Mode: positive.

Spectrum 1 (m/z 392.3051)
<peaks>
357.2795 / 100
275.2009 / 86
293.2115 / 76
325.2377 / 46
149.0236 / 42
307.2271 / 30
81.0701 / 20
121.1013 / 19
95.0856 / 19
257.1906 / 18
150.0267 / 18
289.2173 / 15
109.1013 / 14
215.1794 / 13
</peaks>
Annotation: Small ions: 121.1013 C9H13+, 109.1013 C8H13+, 95.0856 C7H11+, 81.0701 C6H9+. tR 5.4 min.

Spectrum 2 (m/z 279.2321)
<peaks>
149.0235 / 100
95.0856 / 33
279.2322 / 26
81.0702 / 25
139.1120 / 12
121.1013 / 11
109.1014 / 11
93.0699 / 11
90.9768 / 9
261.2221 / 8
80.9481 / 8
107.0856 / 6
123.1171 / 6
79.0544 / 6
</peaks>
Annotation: The ion is C18H31O2+. Class: Fatty Acyls. tR 6.7 min.
Peak formulas, by exact mass: 79.0544 C6H7+; 81.0702 C6H9+ (C12H22O2 lost); 93.0699 C7H9+ (C11H22O2 lost); 95.0856 C7H11+ (C11H20O2 lost); 107.0856 C8H11+ (C10H20O2 lost); 109.1014 C8H13+ (C10H18O2 lost); 121.1013 C9H13+ (C9H18O2 lost); 123.1171 C9H15+ (C9H16O2 lost); 139.1120 C9H15O+ (C9H16O lost); 261.2221 C18H29O+ (H2O lost); 279.2322 C18H31O2+ (precursor)

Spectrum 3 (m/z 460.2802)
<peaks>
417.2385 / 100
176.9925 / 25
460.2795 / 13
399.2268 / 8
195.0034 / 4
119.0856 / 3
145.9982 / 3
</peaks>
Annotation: Tentatively the lipid LPE O-16:1 (C21H44NO6P, [M+Na]+). tR 6.1 min.
Peak formulas, by exact mass: 176.9925 C3H7NaO5P+; 195.0034 C3H9NaO6P+; 399.2268 C19H37NaO5P+ (C2H7NO lost); 417.2385 C19H39NaO6P+ (C2H5N lost); 460.2795 C21H44NNaO6P+ (precursor)

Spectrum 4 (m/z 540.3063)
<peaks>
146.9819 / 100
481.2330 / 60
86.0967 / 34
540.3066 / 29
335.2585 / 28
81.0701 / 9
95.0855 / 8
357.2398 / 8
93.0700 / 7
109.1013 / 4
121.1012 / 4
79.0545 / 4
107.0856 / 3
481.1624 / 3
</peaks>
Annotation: Tentatively the lipid LPC 18:3 (C26H48NO7P, [M+Na]+). tR 5.1 min.
Peak formulas, by exact mass: 81.0701 C6H9+; 86.0967 C5H12N+; 93.0700 C7H9+; 95.0855 C7H11+; 109.1013 C8H13+; 146.9819 C2H5NaO4P+; 335.2585 C21H35O3+; 481.2330 C23H39NaO7P+ (C3H9N lost); 540.3066 C26H48NNaO7P+ (precursor)

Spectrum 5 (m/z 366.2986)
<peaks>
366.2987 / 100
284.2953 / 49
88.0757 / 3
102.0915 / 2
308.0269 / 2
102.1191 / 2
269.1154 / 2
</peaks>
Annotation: Likely the lipid Cer 20:0;O2 (C20H41NO3, [M+Na]+). Another ion of the same compound would help confirm this. tR 6.9 min.
Peak formulas, by exact mass: 88.0757 C4H10NO+; 102.0915 C5H12NO+; 284.2953 C18H38NO+ (C2H3NaO2 lost); 366.2987 C20H41NNaO3+ (precursor)

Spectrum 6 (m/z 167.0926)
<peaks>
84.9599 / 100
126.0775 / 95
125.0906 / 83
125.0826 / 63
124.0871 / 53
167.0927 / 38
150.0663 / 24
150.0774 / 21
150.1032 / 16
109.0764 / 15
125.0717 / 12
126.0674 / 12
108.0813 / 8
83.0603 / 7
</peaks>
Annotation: Likely formula C7H10N4O ([M+H]+, ion C7H11N4O+). tR 8.4 min.

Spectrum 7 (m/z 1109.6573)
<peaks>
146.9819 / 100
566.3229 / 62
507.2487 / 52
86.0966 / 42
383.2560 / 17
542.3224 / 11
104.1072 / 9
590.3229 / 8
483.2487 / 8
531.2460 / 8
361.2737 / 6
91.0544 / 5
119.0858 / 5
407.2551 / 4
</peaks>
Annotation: Ion formula probably C56H100N2NaO14P2+. Class: Glycerophospholipids. tR 5.6 min.
Peak formulas, by exact mass: 86.0966 C5H12N+; 91.0544 C7H7+; 104.1072 C5H14NO+; 119.0858 C9H11+; 146.9819 C2H5NaO4P+

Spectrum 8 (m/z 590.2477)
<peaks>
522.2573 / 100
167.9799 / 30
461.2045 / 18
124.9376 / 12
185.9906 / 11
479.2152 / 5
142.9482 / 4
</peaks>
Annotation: Formula candidates: C30H37N3NaO8+ 0.27. Mass differences fit C5H7NO3 to 461.2045. tR 5.4 min.

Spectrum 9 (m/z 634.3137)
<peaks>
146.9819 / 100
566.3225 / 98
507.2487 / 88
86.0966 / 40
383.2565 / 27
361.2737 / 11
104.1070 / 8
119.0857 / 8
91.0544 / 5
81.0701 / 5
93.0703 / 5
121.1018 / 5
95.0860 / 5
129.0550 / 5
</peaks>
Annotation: Small ions: 119.0857 C9H11+, 104.1070 C5H14NO+, 91.0544 C7H7+, 86.0966 C5H12N+, 81.0701 C6H9+. Commonly read as 86.0966 (leucine or isoleucine immonium), though other structures fit. tR 5.6 min.

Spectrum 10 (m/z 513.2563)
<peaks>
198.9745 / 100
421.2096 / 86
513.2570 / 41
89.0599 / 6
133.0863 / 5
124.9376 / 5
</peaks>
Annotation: Formula candidates: C26H38N2NaO7+ 0.10. Small ions: 133.0863 C6H13O3+, 89.0599 C4H9O2+. tR 6.8 min.

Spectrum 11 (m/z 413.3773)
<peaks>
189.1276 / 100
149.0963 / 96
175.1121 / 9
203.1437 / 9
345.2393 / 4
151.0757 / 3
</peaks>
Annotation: [M+H-H2O]+ of C29H50O2; a weak lead is alpha-Tocopherol, Cc1c(C)c2c(c(C)c1O)CCC(C)(CCCC(C)CCCC(C)CCCC(C)C)O2 or something close to it. Class: Prenol lipids. tR 7.4 min.
Peak formulas, by exact mass: 149.0963 C10H13O+; 175.1121 C12H15O+; 189.1276 C13H17O+; 203.1437 C14H19O+
Structure candidates, most likely first: alpha-Tocopherol, Cc1c(C)c2c(c(C)c1O)CCC(C)(CCCC(C)CCCC(C)CCCC(C)C)O2 as [M+H-H2O]+ (62%); 2,5,7,8-tetramethyl-2-(4,8,12-trimethyltridecyl)chromene, Cc1cc(C)c2c(c1C)OC(C)(CCCC(C)CCCC(C)CCCC(C)C)C=C2 as [M+H]+ (in silico) (4%); 2-hexadecyl-2,5,7,8-tetramethyl-3,4-dihydrochromen-6-ol, CCCCCCCCCCCCCCCCC1(C)CCc2c(C)c(O)c(C)c(C)c2O1 as [M+H-H2O]+ (3%); Cc1cc(C)c2c(c1C)OC(C)(CCCC(C)CCCC(C)CCCC(C)C)C(O)C2 as [M+H-H2O]+ (3%); Cc1c(C)c2c(c(C)c1O)CC(C)(CCCC(C)CCCC(C)CCCC(C)C)OC2 as [M+H-H2O]+ (3%); none of these (25%)

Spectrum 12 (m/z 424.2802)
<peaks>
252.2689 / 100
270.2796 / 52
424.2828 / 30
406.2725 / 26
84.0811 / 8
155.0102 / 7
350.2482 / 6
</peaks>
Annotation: Likely formula C20H42NO6P ([M+H]+, ion C20H43NO6P+). Class: Glycerophospholipids. tR 5.6 min.
Peak formulas, by exact mass: 84.0811 C5H10N+; 155.0102 C3H8O5P+; 252.2689 C17H34N+ (C3H9O6P lost); 270.2796 C17H36NO+ (C3H7O5P lost); 406.2725 C20H41NO5P+ (H2O lost); 424.2828 C20H43NO6P+ (precursor)

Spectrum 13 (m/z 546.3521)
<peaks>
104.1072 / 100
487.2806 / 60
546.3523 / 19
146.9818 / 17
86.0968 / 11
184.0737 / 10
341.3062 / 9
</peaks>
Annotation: Likely formula C26H54NO7P ([M+Na]+, ion C26H54NNaO7P+). Class: Glycerophospholipids. tR 6.8 min.
Peak formulas, by exact mass: 86.0968 C5H12N+; 104.1072 C5H14NO+; 146.9818 C2H5NaO4P+; 341.3062 C21H41O3+; 487.2806 C23H45NaO7P+ (C3H9N lost); 546.3523 C26H54NNaO7P+ (precursor)

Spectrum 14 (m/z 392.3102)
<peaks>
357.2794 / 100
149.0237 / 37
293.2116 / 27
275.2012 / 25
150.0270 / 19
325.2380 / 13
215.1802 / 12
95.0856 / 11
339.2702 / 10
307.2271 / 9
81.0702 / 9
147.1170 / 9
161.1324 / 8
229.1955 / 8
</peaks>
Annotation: Small ions: 161.1324 C12H17+, 147.1170 C11H15+, 95.0856 C7H11+, 81.0702 C6H9+. tR 5.5 min.

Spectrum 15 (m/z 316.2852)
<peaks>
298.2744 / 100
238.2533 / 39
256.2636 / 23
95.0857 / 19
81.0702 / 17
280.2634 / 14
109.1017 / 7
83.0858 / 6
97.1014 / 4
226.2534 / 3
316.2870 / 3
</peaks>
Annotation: Likely the lipid Cer 18:0;O2 (C18H37NO3, [M+H]+). tR 5.9 min.
Peak formulas, by exact mass: 81.0702 C6H9+; 83.0858 C6H11+; 95.0857 C7H11+; 109.1017 C8H13+; 238.2533 C16H32N+ (C2H6O3 lost); 256.2636 C16H34NO+ (C2H4O2 lost); 280.2634 C18H34NO+ (2 H2O lost); 298.2744 C18H36NO2+ (H2O lost); 316.2870 C18H38NO3+ (precursor)

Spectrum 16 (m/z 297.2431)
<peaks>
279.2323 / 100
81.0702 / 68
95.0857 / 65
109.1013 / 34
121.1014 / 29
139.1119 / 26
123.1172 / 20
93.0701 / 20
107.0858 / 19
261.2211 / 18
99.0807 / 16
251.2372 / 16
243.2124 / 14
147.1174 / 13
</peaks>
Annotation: The ion is C18H33O3+. This scan alone may not settle the call. tR 6.7 min.
Peak formulas, by exact mass: 81.0702 C6H9+; 93.0701 C7H9+; 95.0857 C7H11+; 99.0807 C6H11O+ (C12H22O2 lost); 107.0858 C8H11+ (C10H22O3 lost); 109.1013 C8H13+ (C10H20O3 lost); 121.1014 C9H13+ (C9H20O3 lost); 123.1172 C9H15+ (C9H18O3 lost); 139.1119 C9H15O+ (C9H18O2 lost); 147.1174 C11H15+ (C7H18O3 lost); 251.2372 C17H31O+ (CH2O2 lost); 261.2211 C18H29O+ (2 H2O lost); 279.2323 C18H31O2+ (H2O lost)

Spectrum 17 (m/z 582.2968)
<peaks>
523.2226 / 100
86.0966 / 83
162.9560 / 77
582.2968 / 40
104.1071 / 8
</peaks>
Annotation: Likely formula C28H50NO7P ([M+K]+, ion C28H50KNO7P+). tR 5.6 min.
Peak formulas, by exact mass: 86.0966 C5H12N+; 104.1071 C5H14NO+; 162.9560 C2H5KO4P+; 523.2226 C25H41KO7P+ (C3H9N lost); 582.2968 C28H50KNO7P+ (precursor)

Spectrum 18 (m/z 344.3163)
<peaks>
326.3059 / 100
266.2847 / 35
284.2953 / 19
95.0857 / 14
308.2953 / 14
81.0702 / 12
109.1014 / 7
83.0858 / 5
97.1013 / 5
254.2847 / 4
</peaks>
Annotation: Likely the lipid Cer 20:0;O2 (C20H41NO3, [M+H]+). tR 6.9 min.
Peak formulas, by exact mass: 81.0702 C6H9+; 83.0858 C6H11+; 95.0857 C7H11+; 97.1013 C7H13+; 109.1014 C8H13+; 266.2847 C18H36N+ (C2H6O3 lost); 284.2953 C18H38NO+ (C2H4O2 lost); 308.2953 C20H38NO+ (2 H2O lost); 326.3059 C20H40NO2+ (H2O lost)

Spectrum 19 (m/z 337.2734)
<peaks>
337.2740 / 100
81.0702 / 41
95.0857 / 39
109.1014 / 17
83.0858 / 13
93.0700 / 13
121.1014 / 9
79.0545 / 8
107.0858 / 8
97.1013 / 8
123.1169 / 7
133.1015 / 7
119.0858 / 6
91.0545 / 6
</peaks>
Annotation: Likely formula C21H38O4 ([M+H-H2O]+, ion C21H37O3+). tR 5.4 min.
Peak formulas, by exact mass: 79.0545 C6H7+; 81.0702 C6H9+; 83.0858 C6H11+; 91.0545 C7H7+; 93.0700 C7H9+; 95.0857 C7H11+; 97.1013 C7H13+; 107.0858 C8H11+; 109.1014 C8H13+; 119.0858 C9H11+; 121.1014 C9H13+; 123.1169 C9H15+; 133.1015 C10H13+; 337.2740 C21H37O3+ (precursor)

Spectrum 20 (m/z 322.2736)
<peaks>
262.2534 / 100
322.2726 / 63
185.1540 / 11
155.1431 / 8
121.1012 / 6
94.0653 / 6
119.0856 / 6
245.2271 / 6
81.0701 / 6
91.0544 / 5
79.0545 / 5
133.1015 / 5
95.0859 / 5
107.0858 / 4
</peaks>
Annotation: Tentatively the lipid Cer 20:2;O2 (C20H37NO3, [M+H-H2O]+). tR 6.2 min.
Peak formulas, by exact mass: 79.0545 C6H7+; 81.0701 C6H9+; 91.0544 C7H7+; 94.0653 C6H8N+; 95.0859 C7H11+; 107.0858 C8H11+; 119.0856 C9H11+; 121.1012 C9H13+; 133.1015 C10H13+ (C10H23NO2 lost); 155.1431 C10H19O+ (C10H17NO lost); 185.1540 C11H21O2+ (C9H15N lost); 245.2271 C18H29+ (C2H7NO2 lost); 262.2534 C18H32N+ (C2H4O2 lost); 322.2726 C20H36NO2+ (precursor)

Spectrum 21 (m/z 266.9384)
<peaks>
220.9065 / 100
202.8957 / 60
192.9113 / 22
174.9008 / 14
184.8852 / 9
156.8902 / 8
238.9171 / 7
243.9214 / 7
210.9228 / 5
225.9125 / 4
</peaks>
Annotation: Reads as inorganic or metal-containing ion. tR 8.5 min.

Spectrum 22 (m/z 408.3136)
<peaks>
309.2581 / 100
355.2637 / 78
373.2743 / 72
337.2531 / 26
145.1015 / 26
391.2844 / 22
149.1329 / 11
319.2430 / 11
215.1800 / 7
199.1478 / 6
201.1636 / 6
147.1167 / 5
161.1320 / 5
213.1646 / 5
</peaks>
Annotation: Tentatively 12-Ketolithocholic acid, CC(CCC(=O)O)C1CCC2C3CCC4CC(O)CCC4(C)C3CC(=O)C12C (C24H38O4, [M+NH4]+). Class: Steroids and steroid derivatives. tR 5.0 min.
Peak formulas, by exact mass: 145.1015 C11H13+; 147.1167 C11H15+; 149.1329 C11H17+; 161.1320 C12H17+; 199.1478 C15H19+; 201.1636 C15H21+; 213.1646 C16H21+ (C8H21NO4 lost); 215.1800 C16H23+ (C8H19NO4 lost); 309.2581 C23H33+ (CH9NO4 lost); 319.2430 C24H31+ (H11NO4 lost); 337.2531 C24H33O+ (H9NO3 lost); 355.2637 C24H35O2+ (2 H2O + NH3 lost); 373.2743 C24H37O3+ (H2O + NH3 lost); 391.2844 C24H39O4+ (NH3 lost)
Structure candidates for C24H38O4 [M+NH4]+, most likely first: 12-Ketolithocholic acid, CC(CCC(=O)O)C1CCC2C3CCC4CC(O)CCC4(C)C3CC(=O)C12C (57%); 7beta-Hydroxy-12-oxo-5beta-cholan-24-oic Acid, CC(CCC(=O)O)C1CCC2C3C(O)CC4CCCCC4(C)C3CC(=O)C12C (7%); 3a,7k-chenodeoxy-cholic-acid, CC(CCC(=O)O)C1CCC2C3C(=O)CC4CC(O)CCC4(C)C3CCC12C (6%); none of these (30%)

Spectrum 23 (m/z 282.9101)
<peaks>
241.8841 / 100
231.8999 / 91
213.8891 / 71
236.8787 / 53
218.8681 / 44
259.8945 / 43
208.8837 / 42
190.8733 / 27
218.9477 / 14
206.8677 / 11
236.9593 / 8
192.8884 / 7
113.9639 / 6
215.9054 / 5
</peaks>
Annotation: Reads as inorganic or metal-containing ion. tR 8.5 min.

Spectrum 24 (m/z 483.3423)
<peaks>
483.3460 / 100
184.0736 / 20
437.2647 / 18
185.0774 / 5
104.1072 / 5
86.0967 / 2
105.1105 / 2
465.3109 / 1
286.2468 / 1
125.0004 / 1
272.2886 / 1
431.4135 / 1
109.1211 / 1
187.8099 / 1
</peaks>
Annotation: Small ions: 104.1072 C5H14NO+, 86.0967 C5H12N+. Commonly read as 104.1072 (choline), though other structures fit. tR 5.4 min.

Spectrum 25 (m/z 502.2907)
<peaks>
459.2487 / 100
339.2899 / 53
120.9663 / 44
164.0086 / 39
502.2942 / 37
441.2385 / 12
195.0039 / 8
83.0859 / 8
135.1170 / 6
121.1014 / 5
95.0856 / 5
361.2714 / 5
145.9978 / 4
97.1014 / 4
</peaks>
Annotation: Likely formula C23H46NO7P ([M+Na]+, ion C23H46NNaO7P+). Class: Glycerophospholipids. tR 6.0 min.
Peak formulas, by exact mass: 83.0859 C6H11+; 95.0856 C7H11+; 121.1014 C9H13+; 135.1170 C10H15+; 164.0086 C2H8NNaO4P+; 195.0039 C3H9NaO6P+; 339.2899 C21H39O3+ (C2H7NNaO4P lost); 361.2714 C21H38NaO3+ (C2H8NO4P lost); 441.2385 C21H39NaO6P+ (C2H7NO lost); 459.2487 C21H41NaO7P+ (C2H5N lost); 502.2942 C23H46NNaO7P+ (precursor)

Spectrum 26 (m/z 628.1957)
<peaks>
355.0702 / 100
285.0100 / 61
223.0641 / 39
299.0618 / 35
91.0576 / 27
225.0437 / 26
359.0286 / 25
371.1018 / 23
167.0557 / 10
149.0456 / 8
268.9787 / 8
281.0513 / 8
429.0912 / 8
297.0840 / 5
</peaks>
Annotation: Reads as siloxane background ion. tR 7.8 min.

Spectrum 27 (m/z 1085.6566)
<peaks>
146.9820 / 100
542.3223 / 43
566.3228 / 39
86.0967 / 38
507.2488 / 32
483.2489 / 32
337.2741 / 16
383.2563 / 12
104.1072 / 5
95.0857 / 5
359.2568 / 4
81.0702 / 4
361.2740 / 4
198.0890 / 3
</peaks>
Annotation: Small ions: 104.1072 C5H14NO+, 86.0967 C5H12N+. tR 5.6 min.

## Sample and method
Organism: Mus musculus
Instrument: Q Exactive
Extract: 50% methanol in water
Method: LC-MS/MS positive mode, Q Exactive, C18
Material: feces
Dataset: Sex differences in HCC mouse fecal
Keywords: bile acids, cholestasis, sex differences, fecal
Accession: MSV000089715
